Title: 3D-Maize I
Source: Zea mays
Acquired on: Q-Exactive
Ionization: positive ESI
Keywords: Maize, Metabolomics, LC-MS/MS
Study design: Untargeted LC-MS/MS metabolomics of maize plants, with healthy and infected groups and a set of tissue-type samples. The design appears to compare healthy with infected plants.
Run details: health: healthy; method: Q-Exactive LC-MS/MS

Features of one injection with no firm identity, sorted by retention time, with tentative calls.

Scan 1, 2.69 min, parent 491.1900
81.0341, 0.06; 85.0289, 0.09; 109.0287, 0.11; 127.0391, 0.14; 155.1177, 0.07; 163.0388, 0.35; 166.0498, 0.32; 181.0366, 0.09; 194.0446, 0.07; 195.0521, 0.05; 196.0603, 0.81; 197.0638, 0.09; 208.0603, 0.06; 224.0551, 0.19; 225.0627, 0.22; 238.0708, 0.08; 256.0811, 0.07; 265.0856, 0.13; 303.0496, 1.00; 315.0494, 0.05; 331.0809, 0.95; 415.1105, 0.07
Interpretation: Best ion formula, uncertain: C25H31O10+. Another ion of the same compound would help confirm this.
Assigned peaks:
81.0341 C5H5O+
85.0289 C4H5O2+
109.0287 C6H5O2+
127.0391 C6H7O3+
163.0388 C9H7O3+
265.0856 C17H13O3+
303.0496 C15H11O7+ (C10H20O3 lost)
331.0809 C17H15O7+ (C8H16O3 lost)

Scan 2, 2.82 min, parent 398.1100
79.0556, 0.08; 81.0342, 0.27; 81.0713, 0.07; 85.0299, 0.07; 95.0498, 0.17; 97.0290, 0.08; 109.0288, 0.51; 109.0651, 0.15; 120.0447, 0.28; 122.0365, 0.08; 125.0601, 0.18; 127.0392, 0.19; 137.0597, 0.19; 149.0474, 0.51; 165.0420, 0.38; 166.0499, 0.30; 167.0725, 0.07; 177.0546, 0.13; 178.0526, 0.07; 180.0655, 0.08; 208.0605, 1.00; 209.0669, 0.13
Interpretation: Small ions: 127.0392 C6H7O3+, 125.0601 C7H9O2+, 109.0651 C7H9O+, 109.0288 C6H5O2+, 97.0290 C5H5O2+, 95.0498 C6H7O+, 81.0342 C5H5O+.

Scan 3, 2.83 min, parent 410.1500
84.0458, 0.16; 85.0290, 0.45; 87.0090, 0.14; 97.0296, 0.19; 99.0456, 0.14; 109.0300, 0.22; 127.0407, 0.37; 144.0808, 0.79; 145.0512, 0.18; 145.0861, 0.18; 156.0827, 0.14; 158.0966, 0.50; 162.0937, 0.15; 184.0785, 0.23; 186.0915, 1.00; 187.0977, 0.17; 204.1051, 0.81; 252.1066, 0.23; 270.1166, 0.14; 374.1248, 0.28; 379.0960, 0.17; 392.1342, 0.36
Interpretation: Small ions: 158.0966 C11H12N+, 145.0512 C7H5N4+, 144.0808 C10H10N+, 85.0290 C4H5O2+.

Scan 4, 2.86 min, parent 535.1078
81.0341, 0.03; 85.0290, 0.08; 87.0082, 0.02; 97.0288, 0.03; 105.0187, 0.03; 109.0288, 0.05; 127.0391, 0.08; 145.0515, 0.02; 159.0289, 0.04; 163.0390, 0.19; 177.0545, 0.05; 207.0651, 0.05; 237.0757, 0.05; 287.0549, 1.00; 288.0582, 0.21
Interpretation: [M+H]+ of C24H22O14; a weak lead is UNII-Y21Y84KXUM, O=C(O)CC(=O)OCC1OC(Oc2c(-c3ccc(O)cc3)oc3cc(O)cc(O)c3c2=O)C(O)C(O)C1O or something close to it. Class: Flavonoids.
Ranked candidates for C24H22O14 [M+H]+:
UNII-Y21Y84KXUM, O=C(O)CC(=O)OCC1OC(Oc2c(-c3ccc(O)cc3)oc3cc(O)cc(O)c3c2=O)C(O)C(O)C1O 66%
none of these 34%
Assigned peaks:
85.0290 C4H5O2+
109.0288 C6H5O2+
127.0391 C6H7O3+
159.0289 C6H7O5+
163.0390 C9H7O3+
177.0545 C10H9O3+
207.0651 C11H11O4+
237.0757 C12H13O5+
287.0549 C15H11O6+

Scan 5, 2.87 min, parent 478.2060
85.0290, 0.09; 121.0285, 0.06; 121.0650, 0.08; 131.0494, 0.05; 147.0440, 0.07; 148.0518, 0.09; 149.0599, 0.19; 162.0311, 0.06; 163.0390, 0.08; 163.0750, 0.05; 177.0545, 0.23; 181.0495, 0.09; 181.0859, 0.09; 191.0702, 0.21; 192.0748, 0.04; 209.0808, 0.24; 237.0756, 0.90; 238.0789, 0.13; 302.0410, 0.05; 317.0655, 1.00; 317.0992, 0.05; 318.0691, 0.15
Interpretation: Small ions: 121.0650 C8H9O+, 85.0290 C4H5O2+. Ranked ion formulas (unconfirmed): C24H32NO9+ 0.14.

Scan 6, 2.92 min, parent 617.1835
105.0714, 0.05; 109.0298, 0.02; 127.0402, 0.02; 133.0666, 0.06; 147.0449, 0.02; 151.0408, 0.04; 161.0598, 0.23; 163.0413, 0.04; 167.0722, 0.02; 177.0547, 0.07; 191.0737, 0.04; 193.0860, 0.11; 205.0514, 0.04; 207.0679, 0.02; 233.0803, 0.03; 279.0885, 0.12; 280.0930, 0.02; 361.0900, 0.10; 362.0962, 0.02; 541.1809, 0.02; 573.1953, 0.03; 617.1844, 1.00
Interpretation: Ion C28H34NaO14+, likely [M+Na]+ of C28H34O14; structure open. Another ion of the same compound would help confirm this.
Assigned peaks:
127.0402 C6H7O3+
147.0449 C9H7O2+
161.0598 C10H9O2+
177.0547 C10H9O3+
193.0860 C11H13O3+
361.0900 C16H18NaO8+
573.1953 C27H34NaO12+ (CO2 lost)
617.1844 C28H34NaO14+ (precursor)

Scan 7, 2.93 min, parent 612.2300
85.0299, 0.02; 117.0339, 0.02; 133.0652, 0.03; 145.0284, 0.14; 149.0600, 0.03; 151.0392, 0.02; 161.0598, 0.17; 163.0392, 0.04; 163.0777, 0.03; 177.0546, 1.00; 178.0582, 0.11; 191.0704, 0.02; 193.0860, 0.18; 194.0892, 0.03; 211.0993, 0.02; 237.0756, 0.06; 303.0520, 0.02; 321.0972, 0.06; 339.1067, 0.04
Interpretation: Ion C28H38NO14+, likely [M+NH4]+ of C28H34O14; structure open.
Assigned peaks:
145.0284 C9H5O2+
161.0598 C10H9O2+
163.0392 C9H7O3+
177.0546 C10H9O3+
193.0860 C11H13O3+
237.0756 C12H13O5+
321.0972 C16H17O7+

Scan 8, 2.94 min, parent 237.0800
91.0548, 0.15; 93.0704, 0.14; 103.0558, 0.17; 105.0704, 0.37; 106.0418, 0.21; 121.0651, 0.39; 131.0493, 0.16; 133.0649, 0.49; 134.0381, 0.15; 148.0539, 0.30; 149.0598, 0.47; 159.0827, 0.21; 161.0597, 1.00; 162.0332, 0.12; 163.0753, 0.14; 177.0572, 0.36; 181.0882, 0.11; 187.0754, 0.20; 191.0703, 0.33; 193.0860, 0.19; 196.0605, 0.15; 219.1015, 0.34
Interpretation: Small ions: 121.0651 C8H9O+, 105.0704 C8H9+, 93.0704 C7H9+, 91.0548 C7H7+. Often a marker: 91.0548 (benzyl or tropylium); isomers are possible.

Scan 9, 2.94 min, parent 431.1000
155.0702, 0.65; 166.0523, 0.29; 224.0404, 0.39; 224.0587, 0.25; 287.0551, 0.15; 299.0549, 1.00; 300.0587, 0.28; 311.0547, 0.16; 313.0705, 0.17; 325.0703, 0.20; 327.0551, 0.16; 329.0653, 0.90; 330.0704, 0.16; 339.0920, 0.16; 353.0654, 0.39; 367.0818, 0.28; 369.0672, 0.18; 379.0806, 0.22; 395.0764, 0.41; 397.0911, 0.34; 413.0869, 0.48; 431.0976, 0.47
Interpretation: Best ion formula, uncertain: C21H20ClN2O6+.

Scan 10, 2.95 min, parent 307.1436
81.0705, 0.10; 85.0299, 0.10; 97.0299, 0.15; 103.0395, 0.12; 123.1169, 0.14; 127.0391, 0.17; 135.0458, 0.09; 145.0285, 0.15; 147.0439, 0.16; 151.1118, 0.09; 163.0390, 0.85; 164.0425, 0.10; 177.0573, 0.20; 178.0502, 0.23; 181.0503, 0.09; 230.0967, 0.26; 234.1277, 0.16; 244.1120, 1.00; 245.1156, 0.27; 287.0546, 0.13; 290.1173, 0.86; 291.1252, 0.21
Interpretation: Mass differences fit NH3 to 290.1173. Small ions: 151.1118 C10H15O+, 127.0391 C6H7O3+, 123.1169 C9H15+, 103.0395 C4H7O3+, 81.0705 C6H9+.

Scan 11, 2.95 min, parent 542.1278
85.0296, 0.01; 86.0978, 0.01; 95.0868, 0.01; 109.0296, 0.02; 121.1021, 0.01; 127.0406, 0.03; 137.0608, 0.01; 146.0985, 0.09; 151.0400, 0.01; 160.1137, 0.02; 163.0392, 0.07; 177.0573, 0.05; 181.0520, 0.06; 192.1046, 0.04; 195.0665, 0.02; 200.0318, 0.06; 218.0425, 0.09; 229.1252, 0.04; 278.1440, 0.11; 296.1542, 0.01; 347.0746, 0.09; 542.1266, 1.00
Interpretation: Best ion formula, uncertain: C24H25NNaO12+. Another ion of the same compound would help confirm this.
Assigned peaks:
85.0296 C4H5O2+
109.0296 C6H5O2+
121.1021 C9H13+
137.0608 C8H9O2+
151.0400 C8H7O3+
163.0392 C9H7O3+
177.0573 C13H7N+•
181.0520 C12H7NO+•
195.0665 C10H11O4+
200.0318 C9H7NNaO3+
218.0425 C9H9NNaO4+
347.0746 C15H16NaO8+ (C9H9NO4 lost)
542.1266 C24H25NNaO12+ (precursor)

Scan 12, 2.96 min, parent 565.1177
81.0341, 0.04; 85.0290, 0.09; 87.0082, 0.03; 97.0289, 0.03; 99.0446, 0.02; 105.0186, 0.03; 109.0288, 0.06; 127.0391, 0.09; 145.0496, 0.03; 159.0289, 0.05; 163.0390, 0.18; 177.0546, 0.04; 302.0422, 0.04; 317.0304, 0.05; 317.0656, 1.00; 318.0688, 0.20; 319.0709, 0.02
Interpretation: [M+H]+ of C25H24O15; a weak lead is COc1c(-c2ccc(O)c(O)c2)oc2cc(OC3OC(COC(=O)CC(=O)O)C(O)C(O)C3O)cc(O)c2c1=O or something close to it. Class: Flavonoids.
Assigned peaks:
81.0341 C5H5O+
85.0290 C4H5O2+
109.0288 C6H5O2+
127.0391 C6H7O3+
159.0289 C6H7O5+
163.0390 C9H7O3+
177.0546 C10H9O3+
317.0304 C15H9O8+
317.0656 C16H13O7+

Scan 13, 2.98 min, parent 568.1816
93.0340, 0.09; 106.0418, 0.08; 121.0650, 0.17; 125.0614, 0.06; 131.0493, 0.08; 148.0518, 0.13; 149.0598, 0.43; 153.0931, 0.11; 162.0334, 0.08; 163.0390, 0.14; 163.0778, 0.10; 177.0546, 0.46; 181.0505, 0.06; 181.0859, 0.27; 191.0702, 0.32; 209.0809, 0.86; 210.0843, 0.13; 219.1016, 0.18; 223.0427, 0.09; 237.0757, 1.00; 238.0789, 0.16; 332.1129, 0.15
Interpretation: Small ions: 121.0650 C8H9O+, 93.0340 C6H5O+.

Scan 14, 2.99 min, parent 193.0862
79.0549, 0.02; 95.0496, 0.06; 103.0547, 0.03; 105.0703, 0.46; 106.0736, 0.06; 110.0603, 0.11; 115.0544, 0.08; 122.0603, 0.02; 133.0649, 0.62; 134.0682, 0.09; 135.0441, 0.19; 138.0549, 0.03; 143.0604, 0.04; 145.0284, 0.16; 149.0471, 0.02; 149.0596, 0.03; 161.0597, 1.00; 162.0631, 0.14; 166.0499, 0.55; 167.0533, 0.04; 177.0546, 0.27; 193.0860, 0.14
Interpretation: [M+H-H2O]+ of C11H14O4; probably Sinapyl alcohol, COc1cc(C=CCO)cc(OC)c1O or a near isomer. Class: Phenols.
Assigned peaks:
95.0496 C6H7O+ (C5H6O2 lost)
105.0703 C8H9+ (C3H4O3 lost)
115.0544 C9H7+ (C2H6O3 lost)
133.0649 C9H9O+ (C2H4O2 lost)
135.0441 C8H7O2+ (C3H6O lost)
145.0284 C9H5O2+ (C2H8O lost)
161.0597 C10H9O2+ (CH4O lost)
177.0546 C10H9O3+ (CH4 lost)
193.0860 C11H13O3+ (precursor)

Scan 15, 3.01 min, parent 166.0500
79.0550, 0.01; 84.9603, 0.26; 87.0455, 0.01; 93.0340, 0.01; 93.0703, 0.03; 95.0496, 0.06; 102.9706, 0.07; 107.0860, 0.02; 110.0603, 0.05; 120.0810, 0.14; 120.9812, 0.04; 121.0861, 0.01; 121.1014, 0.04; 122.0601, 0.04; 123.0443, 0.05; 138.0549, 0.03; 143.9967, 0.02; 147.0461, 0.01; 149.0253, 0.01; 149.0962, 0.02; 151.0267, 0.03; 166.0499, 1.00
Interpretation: Composition C8H8NO3+; not identified further. This scan alone may not settle the call.

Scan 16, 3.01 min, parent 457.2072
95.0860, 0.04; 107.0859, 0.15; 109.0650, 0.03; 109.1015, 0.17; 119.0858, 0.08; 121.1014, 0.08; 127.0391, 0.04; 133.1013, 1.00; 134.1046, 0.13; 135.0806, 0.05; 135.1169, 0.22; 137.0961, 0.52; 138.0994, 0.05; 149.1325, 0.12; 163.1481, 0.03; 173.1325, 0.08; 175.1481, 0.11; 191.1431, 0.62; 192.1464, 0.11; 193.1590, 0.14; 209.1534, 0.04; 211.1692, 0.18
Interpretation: Best ion formula, uncertain: C22H33O10+.
Ranked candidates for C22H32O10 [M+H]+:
CC1=CC(=O)CC(C)(C)C1C=CC(C)OC1OC(COC(=O)CC(=O)O)C(O)C(O)C1O (in silico) 18%
none of these 82%
Assigned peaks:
107.0859 C8H11+
109.1015 C8H13+
119.0858 C9H11+
121.1014 C9H13+
127.0391 C6H7O3+
133.1013 C10H13+
135.0806 C9H11O+
135.1169 C10H15+
137.0961 C9H13O+
149.1325 C11H17+
173.1325 C13H17+
175.1481 C13H19+
191.1431 C13H19O+
193.1590 C13H21O+
209.1534 C13H21O2+
211.1692 C13H23O2+

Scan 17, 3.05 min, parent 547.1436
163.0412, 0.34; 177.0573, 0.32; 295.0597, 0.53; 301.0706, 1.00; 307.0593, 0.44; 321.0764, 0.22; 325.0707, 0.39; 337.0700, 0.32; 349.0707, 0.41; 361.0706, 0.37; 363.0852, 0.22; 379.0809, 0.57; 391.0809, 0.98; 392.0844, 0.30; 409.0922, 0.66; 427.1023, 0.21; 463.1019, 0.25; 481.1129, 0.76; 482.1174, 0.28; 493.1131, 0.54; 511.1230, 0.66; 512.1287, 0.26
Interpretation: Ion C26H27O13+, likely [M+H]+ of C26H26O13; structure open.
Assigned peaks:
301.0706 C16H13O6+
321.0764 C19H13O5+
325.0707 C18H13O6+
349.0707 C20H13O6+ (C6H14O7 lost)
379.0809 C21H15O7+ (C5H12O6 lost)
409.0922 C22H17O8+ (C4H10O5 lost)
427.1023 C22H19O9+ (C4H8O4 lost)
463.1019 C25H19O9+ (CH8O4 lost)
481.1129 C25H21O10+ (CH6O3 lost)
493.1131 C26H21O10+ (3 H2O lost)
511.1230 C26H23O11+ (2 H2O lost)

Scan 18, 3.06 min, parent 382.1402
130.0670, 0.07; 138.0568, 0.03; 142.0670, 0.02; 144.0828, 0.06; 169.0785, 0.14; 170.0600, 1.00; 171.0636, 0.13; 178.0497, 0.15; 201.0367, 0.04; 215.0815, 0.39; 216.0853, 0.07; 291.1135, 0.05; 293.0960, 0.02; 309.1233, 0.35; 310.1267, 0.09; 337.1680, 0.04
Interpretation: Ion C20H20N3O5+, likely [M+H]+ of C20H19N3O5; structure open.
Assigned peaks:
170.0600 C11H8NO+
178.0497 C9H8NO3+
215.0815 C12H11N2O2+ (C8H9NO3 lost)
291.1135 C18H15N2O2+ (C2H5NO3 lost)
309.1233 C18H17N2O3+ (C2H3NO2 lost)

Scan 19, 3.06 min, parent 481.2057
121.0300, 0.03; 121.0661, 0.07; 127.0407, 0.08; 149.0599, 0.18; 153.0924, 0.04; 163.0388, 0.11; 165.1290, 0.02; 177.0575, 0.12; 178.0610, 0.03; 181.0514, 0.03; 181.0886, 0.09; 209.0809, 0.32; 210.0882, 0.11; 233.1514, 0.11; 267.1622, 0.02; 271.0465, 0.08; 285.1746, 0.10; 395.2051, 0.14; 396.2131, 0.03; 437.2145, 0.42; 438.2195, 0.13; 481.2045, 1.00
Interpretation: Best ion formula, uncertain: C22H34NaO10+. This scan alone may not settle the call.
Assigned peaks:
149.0599 C9H9O2+
153.0924 C9H13O2+
163.0388 C9H7O3+
209.0809 C11H13O4+
233.1514 C13H22NaO2+
271.0465 C11H11O8+
395.2051 C19H32NaO7+ (C3H2O3 lost)
437.2145 C21H34NaO8+ (CO2 lost)
481.2045 C22H34NaO10+ (precursor)

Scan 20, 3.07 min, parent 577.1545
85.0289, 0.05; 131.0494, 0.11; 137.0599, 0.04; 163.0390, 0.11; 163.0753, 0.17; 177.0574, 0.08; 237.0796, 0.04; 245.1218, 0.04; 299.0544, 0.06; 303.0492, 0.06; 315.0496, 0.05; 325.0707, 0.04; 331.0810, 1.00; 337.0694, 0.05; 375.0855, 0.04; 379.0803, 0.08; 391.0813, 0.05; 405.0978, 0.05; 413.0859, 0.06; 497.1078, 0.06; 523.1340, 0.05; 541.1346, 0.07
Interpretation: Best ion formula, uncertain: C27H29O14+.
Assigned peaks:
85.0289 C4H5O2+
131.0494 C9H7O+
137.0599 C8H9O2+
163.0390 C9H7O3+
163.0753 C10H11O2+
315.0496 C16H11O7+
325.0707 C18H13O6+
331.0810 C17H15O7+
497.1078 C25H21O11+ (C2H8O3 lost)
541.1346 C27H25O12+ (2 H2O lost)

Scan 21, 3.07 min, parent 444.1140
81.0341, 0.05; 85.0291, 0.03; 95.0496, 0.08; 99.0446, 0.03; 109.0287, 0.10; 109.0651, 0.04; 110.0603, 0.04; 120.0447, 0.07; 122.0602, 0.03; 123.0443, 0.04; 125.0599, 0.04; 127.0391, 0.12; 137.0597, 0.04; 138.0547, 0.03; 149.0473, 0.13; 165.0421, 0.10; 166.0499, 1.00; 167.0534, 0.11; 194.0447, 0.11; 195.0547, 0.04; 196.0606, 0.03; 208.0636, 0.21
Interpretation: Best ion formula, uncertain: C18H22NO12+.
Assigned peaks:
81.0341 C5H5O+
95.0496 C6H7O+
109.0287 C6H5O2+
109.0651 C7H9O+
120.0447 C7H6NO+
123.0443 C7H7O2+
125.0599 C7H9O2+
127.0391 C6H7O3+
137.0597 C8H9O2+
149.0473 C8H7NO2+•
166.0499 C8H8NO3+
194.0447 C9H8NO4+

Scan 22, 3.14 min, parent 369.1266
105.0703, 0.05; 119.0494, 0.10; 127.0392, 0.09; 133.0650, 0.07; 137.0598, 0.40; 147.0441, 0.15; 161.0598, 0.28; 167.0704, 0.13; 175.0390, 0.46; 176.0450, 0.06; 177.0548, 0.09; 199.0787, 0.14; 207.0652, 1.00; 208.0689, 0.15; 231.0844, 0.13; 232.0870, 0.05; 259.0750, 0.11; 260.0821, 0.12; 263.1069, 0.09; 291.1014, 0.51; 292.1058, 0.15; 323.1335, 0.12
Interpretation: Small ions: 127.0392 C6H7O3+, 105.0703 C8H9+.
